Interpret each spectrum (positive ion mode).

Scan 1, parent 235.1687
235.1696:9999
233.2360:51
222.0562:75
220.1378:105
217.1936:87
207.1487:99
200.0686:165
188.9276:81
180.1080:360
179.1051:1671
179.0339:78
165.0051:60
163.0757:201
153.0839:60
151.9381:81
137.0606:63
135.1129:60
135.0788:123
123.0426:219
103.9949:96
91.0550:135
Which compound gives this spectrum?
Losses from the precursor: C4H8 to 179.1051. [M+H]+ of C15H22O2; best candidate, uncertain: 3,5-Ditert-butyl-4-hydroxybenzaldehyde, CC(C)(C)c1cc(C=O)cc(C(C)(C)C)c1O. A better scan would help confirm this. Eluted at 433 s.
Candidates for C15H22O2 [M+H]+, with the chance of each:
- 3,5-Ditert-butyl-4-hydroxybenzaldehyde, CC(C)(C)c1cc(C=O)cc(C(C)(C)C)c1O (68%)
- 3,5-Di-tert-butylsalicylaldehyde, CC(C)(C)c1cc(C=O)c(O)c(C(C)(C)C)c1 (17%)
- not listed (15%)

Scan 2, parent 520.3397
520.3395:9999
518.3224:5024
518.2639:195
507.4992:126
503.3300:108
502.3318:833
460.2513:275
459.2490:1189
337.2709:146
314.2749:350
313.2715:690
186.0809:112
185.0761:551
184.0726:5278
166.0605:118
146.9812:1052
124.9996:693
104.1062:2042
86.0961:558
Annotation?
Assigned ions: 184.0726 C5H15NO4P+, 104.1062 C5H14NO+. Likely formula C26H50NO7P ([M+H]+, ion C26H51NO7P+). Eluted at 429 s.

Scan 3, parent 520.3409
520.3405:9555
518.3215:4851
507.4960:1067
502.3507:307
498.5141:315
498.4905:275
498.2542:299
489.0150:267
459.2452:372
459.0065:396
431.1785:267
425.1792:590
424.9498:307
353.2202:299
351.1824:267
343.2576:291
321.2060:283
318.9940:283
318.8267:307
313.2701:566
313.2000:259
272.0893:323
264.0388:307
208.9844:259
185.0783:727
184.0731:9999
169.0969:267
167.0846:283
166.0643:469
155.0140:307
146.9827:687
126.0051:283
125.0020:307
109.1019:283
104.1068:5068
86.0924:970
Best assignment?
Fragment formulas: 184.0731 C5H15NO4P+, 104.1068 C5H14NO+. Likely formula C26H50NO7P ([M+H]+, ion C26H51NO7P+). Eluted at 433 s.

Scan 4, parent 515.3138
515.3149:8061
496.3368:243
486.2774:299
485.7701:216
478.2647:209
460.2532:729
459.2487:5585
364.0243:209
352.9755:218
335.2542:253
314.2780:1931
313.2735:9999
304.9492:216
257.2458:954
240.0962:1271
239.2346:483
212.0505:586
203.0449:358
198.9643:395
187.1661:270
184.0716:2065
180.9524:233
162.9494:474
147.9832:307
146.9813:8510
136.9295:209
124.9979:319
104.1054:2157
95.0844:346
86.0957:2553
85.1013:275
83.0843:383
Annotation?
Losses from the precursor: C4H8 to 459.2487. By mass alone: 86.0957 C5H12N+. Formula: undetermined. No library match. Eluted at 427 s.

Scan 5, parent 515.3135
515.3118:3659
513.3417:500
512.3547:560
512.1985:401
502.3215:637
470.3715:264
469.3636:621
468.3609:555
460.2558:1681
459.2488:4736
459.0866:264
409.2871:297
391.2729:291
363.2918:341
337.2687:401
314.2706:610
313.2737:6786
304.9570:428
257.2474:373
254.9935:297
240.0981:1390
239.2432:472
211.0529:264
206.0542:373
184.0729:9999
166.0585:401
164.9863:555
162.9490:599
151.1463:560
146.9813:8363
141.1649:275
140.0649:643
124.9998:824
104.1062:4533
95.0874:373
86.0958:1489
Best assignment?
Losses from the precursor: C4H8 to 459.2488. By mass alone: 104.1062 C5H14NO+, 86.0958 C5H12N+. Possible markers: 104.1062 (choline). Formula: undetermined. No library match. Eluted at 429 s.

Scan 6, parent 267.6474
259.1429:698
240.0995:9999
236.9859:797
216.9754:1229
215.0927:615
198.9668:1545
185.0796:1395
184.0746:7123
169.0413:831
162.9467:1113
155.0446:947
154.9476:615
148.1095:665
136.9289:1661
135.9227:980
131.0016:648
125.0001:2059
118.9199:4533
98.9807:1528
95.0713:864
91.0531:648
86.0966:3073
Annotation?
Formula: undetermined. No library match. Eluted at 427 s.

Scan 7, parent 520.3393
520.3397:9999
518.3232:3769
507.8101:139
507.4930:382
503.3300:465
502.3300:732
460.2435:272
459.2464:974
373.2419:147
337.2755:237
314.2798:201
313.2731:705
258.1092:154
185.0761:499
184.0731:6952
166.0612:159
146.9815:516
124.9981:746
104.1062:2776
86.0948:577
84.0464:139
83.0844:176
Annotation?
Fragments: 313.2731 C19H37O3+, 184.0731 C5H15NO4P+, 104.1062 C5H14NO+. A weak lead: LPC 18:2, C26H50NO7P, [M+H]+. Eluted at 430 s.

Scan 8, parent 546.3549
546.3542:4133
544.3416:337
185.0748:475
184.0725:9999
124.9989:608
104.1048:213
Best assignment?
Main product ions: 184.0725 C5H15NO4P+, 124.9989 C2H6O4P+. Probably LPC 20:3, C28H52NO7P, as [M+H]+. Eluted at 432 s.

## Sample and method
Source: Homo sapiens
Mass spectrometer: maXis 4G
Preparation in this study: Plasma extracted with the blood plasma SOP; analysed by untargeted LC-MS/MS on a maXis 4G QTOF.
Clinical group: liver cirrhosis
Material: blood plasma
Study: Nobel twin study blood plasma
Tags: blood, serum, twins, NAFLD, Cirrhosis
Repository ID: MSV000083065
